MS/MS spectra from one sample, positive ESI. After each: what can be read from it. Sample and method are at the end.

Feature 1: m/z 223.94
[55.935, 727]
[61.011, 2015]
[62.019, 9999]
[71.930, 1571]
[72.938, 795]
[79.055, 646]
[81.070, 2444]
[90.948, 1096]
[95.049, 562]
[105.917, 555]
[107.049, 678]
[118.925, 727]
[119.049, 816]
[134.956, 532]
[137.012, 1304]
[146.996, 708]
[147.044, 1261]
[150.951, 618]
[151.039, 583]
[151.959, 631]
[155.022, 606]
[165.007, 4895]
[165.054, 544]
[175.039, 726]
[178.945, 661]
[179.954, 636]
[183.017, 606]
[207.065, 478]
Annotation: Likely inorganic or metal-containing ion. Estimated probability 0.80. It comes off at 69 s.

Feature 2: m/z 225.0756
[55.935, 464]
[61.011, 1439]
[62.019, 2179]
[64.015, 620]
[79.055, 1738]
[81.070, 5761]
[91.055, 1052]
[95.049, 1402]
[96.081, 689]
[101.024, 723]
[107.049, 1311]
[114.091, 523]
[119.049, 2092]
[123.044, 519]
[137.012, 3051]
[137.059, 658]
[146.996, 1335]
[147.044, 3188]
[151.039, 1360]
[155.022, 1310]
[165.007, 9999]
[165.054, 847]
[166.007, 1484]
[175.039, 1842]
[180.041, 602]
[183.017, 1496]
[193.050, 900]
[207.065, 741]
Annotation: Fragments with one fitting formula: 101.024 C4H5O3+, 91.055 C7H7+, 81.070 C6H9+, 79.055 C6H7+. No formula scored well. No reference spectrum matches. It comes off at 69 s.

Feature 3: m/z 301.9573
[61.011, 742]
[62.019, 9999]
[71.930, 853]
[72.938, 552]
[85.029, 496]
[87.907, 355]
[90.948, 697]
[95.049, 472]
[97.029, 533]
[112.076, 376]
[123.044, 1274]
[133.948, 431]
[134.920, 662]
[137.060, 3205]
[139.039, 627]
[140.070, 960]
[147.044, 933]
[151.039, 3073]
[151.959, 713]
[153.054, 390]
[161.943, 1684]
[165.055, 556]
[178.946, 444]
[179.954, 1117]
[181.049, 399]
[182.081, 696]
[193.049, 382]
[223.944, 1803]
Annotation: Likely inorganic or metal-containing ion. A better scan would help confirm this. Estimated probability 0.76. It comes off at 72 s.

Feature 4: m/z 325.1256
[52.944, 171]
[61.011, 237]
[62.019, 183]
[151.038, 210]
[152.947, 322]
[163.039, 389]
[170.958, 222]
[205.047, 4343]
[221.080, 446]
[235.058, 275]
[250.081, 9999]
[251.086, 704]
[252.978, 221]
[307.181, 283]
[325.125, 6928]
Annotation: No formula scored well. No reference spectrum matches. It comes off at 68 s.

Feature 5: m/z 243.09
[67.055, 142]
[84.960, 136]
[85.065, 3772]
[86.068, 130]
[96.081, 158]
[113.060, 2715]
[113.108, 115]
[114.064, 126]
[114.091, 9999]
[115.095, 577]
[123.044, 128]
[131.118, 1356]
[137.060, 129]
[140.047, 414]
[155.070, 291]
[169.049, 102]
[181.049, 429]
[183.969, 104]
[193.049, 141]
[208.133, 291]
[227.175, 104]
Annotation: No formula scored well. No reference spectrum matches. It comes off at 74 s.

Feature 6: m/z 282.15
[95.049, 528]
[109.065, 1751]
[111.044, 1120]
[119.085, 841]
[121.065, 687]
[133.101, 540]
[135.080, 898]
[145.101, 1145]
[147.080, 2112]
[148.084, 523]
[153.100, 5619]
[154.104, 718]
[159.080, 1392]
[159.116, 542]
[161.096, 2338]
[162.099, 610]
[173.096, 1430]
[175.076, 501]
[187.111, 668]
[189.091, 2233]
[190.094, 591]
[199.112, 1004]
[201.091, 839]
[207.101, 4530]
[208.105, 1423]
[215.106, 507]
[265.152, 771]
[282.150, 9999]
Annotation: Ion formula probably C12H22N2NaO4+. The selected precursor is its M+1 isotope peak. Estimated probability 0.87. It comes off at 72 s.

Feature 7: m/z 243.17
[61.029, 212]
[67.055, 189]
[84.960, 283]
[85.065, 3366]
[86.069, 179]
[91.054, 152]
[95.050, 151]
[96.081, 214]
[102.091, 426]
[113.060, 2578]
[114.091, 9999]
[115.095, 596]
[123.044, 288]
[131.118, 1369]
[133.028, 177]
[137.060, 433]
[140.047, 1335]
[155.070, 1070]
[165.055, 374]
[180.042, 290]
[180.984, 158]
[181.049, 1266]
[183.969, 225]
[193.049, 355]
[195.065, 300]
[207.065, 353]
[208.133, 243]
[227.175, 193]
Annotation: No formula scored well. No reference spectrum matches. It comes off at 69 s.

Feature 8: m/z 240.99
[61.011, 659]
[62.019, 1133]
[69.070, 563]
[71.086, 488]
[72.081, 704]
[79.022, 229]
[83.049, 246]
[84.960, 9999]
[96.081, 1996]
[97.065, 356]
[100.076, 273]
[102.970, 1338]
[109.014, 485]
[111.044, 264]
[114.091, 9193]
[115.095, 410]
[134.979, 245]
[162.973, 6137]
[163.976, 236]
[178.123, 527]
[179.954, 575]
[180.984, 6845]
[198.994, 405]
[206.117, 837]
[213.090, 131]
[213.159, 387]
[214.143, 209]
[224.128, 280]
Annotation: Likely inorganic or metal-containing ion. A better scan would help confirm this. Estimated probability 0.78. It comes off at 70 s.

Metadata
Organism or sample type: Euphorbiaceae
Mass spectrometer: Q-Exactive Plus
Preparation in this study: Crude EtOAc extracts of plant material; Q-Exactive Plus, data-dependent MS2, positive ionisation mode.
Run details: extract: ethyl acetate; setting: New Caledonia; method: Q-Exactive Plus, ddMS2, positive mode; material: plant crude extract
Dataset: New Caledonian Euphorbiaceae part1
